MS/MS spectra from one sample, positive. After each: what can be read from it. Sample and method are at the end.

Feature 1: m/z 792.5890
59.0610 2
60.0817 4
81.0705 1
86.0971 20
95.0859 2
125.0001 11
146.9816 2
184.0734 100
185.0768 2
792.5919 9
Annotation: Likely the lipid PC O-38:6 (C46H82NO7P, [M+H]+). Confidence 0.89. Eluted at 477 s.
Fragment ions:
  86.0971 C5H12N+
  125.0001 C2H6O4P+
  792.5919 C46H83NO7P+ precursor

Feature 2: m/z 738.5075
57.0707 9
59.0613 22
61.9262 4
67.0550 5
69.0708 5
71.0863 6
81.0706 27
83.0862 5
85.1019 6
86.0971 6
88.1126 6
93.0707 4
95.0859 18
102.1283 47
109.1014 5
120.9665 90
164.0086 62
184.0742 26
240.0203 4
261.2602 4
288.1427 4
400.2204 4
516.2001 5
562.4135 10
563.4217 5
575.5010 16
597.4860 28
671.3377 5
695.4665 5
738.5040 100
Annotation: Ion formula probably C39H74NNaO8P+. This ion alone may not settle the call. Confidence 0.71. Eluted at 480 s.
Fragment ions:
  57.0707 C4H9+
  67.0550 C5H7+
  69.0708 C5H9+
  71.0863 C5H11+
  81.0706 C6H9+
  83.0862 C6H11+
  85.1019 C6H13+
  86.0971 C5H12N+
  88.1126 C5H14N+
  93.0707 C7H9+
  95.0859 C7H11+
  102.1283 C6H16N+
  109.1014 C8H13+
  164.0086 C2H8NNaO4P+
  261.2602 C19H33+
  597.4860 C37H66NaO4+
  695.4665 C37H69NaO8P+
  738.5040 C39H74NNaO8P+ precursor

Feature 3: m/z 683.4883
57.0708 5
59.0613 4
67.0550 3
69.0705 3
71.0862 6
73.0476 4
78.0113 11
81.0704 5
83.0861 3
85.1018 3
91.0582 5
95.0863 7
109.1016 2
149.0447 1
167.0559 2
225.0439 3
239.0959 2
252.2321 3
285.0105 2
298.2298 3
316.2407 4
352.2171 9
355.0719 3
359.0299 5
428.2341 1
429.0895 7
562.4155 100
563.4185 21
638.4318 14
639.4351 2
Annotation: Precursor loses C2H7N to 638.4318. Fragments with one fitting formula: 95.0863 C7H11+, 71.0862 C5H11+, 57.0708 C4H9+. Eluted at 482 s.

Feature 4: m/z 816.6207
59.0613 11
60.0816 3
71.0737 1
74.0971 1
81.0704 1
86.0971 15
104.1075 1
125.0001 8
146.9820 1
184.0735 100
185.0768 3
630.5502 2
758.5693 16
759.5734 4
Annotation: Fragments with one fitting formula: 86.0971 C5H12N+, 59.0613 C2H7N2+. Eluted at 483 s.

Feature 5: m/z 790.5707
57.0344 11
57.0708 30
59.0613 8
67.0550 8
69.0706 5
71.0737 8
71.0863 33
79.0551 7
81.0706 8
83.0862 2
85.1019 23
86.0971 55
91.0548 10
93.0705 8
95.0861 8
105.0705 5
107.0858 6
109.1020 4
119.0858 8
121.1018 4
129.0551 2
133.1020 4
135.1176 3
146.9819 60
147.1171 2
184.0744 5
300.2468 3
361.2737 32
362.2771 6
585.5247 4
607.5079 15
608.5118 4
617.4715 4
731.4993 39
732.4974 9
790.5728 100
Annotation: A weak lead: PC O-36:4, C44H82NO7P, [M+Na]+. Confidence 0.54. Eluted at 493 s.
Fragment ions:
  57.0344 C3H5O+
  57.0708 C4H9+
  67.0550 C5H7+
  69.0706 C5H9+
  71.0863 C5H11+
  79.0551 C6H7+
  81.0706 C6H9+
  85.1019 C6H13+
  86.0971 C5H12N+
  91.0548 C7H7+
  93.0705 C7H9+
  95.0861 C7H11+
  105.0705 C8H9+
  107.0858 C8H11+
  109.1020 C8H13+
  119.0858 C9H11+
  121.1018 C9H13+
  133.1020 C10H13+
  135.1176 C10H15+
  146.9819 C2H5NaO4P+
  731.4993 C41H73NaO7P+
  732.4974 C40H72NNaO7P+
  790.5728 C44H82NNaO7P+ precursor

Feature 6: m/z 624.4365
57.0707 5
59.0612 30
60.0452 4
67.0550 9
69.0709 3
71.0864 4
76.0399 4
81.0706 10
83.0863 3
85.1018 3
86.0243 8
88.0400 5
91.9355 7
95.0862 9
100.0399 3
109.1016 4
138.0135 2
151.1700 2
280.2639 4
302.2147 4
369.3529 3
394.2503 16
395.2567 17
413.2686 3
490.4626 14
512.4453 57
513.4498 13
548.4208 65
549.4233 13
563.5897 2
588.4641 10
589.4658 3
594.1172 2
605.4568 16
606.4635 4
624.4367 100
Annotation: Ion formula probably C34H64ClNNaO5+. Confidence 0.50. Eluted at 495 s.
Fragment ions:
  57.0707 C4H9+
  60.0452 C2H6NO+
  67.0550 C5H7+
  69.0709 C5H9+
  71.0864 C5H11+
  76.0399 C2H6NO2+
  81.0706 C6H9+
  83.0863 C6H11+
  85.1018 C6H13+
  86.0243 C3H4NO2+
  88.0400 C3H6NO2+
  95.0862 C7H11+
  100.0399 C4H6NO2+
  109.1016 C8H13+
  302.2147 C19H28NO2+
  394.2503 C21H38ClNNaO2+
  395.2567 C20H40ClO5+
  548.4208 C32H60ClNNaO2+
  588.4641 C34H63NNaO5+
  624.4367 C34H64ClNNaO5+ precursor

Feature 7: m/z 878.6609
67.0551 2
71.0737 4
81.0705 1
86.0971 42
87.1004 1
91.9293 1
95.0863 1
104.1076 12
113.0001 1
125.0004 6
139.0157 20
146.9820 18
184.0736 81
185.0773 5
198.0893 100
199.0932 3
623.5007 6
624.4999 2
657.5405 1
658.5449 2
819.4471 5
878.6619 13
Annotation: Ion C51H93NO8P+, likely [M+H]+ of C51H92NO8P; structure open. Confidence 0.82. Eluted at 497 s.
Fragment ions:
  86.0971 C5H12N+
  104.1076 C5H14NO+
  125.0004 C2H6O4P+
  139.0157 C3H8O4P+
  198.0893 C6H17NO4P+
  623.5007 C34H72O7P+
  878.6619 C51H93NO8P+ precursor

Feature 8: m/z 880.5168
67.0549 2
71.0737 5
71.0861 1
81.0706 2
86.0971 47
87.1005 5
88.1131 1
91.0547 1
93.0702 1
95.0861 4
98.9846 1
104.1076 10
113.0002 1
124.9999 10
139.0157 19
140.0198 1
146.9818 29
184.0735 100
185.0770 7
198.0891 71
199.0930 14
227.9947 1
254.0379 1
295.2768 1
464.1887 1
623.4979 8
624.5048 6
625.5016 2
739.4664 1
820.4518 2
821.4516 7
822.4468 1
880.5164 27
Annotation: Fragments with one fitting formula: 104.1076 C5H14NO+, 86.0971 C5H12N+. Eluted at 497 s.

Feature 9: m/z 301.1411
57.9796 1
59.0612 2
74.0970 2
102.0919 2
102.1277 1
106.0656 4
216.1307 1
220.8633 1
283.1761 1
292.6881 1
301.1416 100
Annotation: Fragments with one fitting formula: 106.0656 C7H8N+, 102.1277 C6H16N+, 74.0970 C4H12N+, 59.0612 C2H7N2+. Eluted at 499 s.

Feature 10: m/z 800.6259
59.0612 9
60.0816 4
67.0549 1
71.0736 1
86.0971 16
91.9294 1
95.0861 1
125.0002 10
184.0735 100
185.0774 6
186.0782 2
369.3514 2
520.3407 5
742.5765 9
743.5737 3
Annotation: Fragments with one fitting formula: 86.0971 C5H12N+, 59.0612 C2H7N2+. Eluted at 501 s.

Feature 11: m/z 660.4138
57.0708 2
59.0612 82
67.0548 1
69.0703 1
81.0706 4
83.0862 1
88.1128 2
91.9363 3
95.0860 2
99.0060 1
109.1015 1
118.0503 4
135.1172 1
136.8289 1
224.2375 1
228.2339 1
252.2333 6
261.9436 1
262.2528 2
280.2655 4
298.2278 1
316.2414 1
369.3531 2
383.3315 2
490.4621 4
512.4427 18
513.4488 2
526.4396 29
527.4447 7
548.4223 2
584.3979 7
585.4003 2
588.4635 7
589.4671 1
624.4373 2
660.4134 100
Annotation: Fragments with one fitting formula: 118.0503 C4H8NO3+, 59.0612 C2H7N2+. Eluted at 502 s.

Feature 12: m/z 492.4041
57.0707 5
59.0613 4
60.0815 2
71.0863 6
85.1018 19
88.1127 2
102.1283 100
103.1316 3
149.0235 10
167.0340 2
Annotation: Ion formula probably C30H54NO4+. Confidence 0.81. Eluted at 509 s.
Fragment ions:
  57.0707 C4H9+
  71.0863 C5H11+
  85.1018 C6H13+
  149.0235 C8H5O3+

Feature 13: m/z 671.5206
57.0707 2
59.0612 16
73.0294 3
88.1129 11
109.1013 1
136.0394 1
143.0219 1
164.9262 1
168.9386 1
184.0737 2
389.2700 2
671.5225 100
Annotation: Ion formula probably C40H72NaO6+. This ion alone may not settle the call. Eluted at 509 s.

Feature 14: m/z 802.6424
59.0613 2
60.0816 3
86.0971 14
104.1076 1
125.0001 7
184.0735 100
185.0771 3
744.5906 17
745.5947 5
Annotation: A weak lead: SM 39:3;O3, C44H85N2O7P, [M+NH4]+. Confidence 0.61. Eluted at 512 s.
Fragment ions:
  86.0971 C5H12N+
  125.0001 C2H6O4P+
  744.5906 C42H83NO7P+

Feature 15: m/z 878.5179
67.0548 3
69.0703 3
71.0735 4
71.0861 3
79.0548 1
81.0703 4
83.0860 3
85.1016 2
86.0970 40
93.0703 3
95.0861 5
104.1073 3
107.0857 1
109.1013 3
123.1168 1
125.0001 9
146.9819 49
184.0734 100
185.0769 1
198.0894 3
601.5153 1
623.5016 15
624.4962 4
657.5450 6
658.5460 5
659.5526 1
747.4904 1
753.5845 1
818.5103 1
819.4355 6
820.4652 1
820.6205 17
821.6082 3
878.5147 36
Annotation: Fragments with one fitting formula: 95.0861 C7H11+, 86.0970 C5H12N+. Eluted at 514 s.

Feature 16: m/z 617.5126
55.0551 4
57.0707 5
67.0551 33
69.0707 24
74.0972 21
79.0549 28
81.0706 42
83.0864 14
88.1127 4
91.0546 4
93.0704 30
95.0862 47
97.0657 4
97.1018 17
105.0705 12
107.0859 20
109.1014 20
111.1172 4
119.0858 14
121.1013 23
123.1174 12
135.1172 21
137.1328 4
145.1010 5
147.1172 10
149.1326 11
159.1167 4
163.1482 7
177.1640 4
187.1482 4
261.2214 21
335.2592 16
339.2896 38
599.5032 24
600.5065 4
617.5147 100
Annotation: Ion formula probably C39H69O5+. Confidence 0.70. Eluted at 519 s.
Fragment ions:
  55.0551 C4H7+
  57.0707 C4H9+
  67.0551 C5H7+
  69.0707 C5H9+
  79.0549 C6H7+
  81.0706 C6H9+
  83.0864 C6H11+
  91.0546 C7H7+
  93.0704 C7H9+
  95.0862 C7H11+
  97.0657 C6H9O+
  97.1018 C7H13+
  105.0705 C8H9+
  107.0859 C8H11+
  109.1014 C8H13+
  111.1172 C8H15+
  119.0858 C9H11+
  121.1013 C9H13+
  123.1174 C9H15+
  135.1172 C10H15+
  137.1328 C10H17+
  145.1010 C11H13+
  147.1172 C11H15+
  149.1326 C11H17+
  159.1167 C12H15+
  163.1482 C12H19+
  177.1640 C13H21+
  187.1482 C14H19+
  261.2214 C18H29O+
  335.2592 C21H35O3+
  339.2896 C21H39O3+
  599.5032 C39H67O4+
  617.5147 C39H69O5+ precursor

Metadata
Sample origin: Homo sapiens
Extract: chloroform/methanol (2:1)
Material: plasma
Dataset: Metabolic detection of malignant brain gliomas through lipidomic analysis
